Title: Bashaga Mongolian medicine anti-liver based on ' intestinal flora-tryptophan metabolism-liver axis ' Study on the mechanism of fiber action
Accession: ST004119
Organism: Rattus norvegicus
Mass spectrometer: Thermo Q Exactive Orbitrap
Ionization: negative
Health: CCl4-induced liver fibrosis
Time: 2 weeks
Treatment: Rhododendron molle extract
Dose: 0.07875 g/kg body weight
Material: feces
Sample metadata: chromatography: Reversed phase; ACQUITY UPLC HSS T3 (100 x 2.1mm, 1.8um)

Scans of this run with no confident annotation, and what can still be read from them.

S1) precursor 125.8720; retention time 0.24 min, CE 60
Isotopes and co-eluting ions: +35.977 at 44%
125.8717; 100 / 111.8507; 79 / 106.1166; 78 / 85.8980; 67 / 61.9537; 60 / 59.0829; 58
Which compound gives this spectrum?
Reads as inorganic or metal-containing ion.

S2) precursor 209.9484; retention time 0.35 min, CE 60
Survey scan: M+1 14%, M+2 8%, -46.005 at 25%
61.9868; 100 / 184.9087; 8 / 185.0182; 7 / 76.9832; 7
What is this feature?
Reads as inorganic or metal-containing ion.

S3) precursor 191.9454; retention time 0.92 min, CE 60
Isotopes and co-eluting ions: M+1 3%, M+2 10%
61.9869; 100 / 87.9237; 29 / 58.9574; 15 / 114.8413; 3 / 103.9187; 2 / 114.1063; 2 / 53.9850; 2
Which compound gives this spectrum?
Reads as inorganic or metal-containing ion.
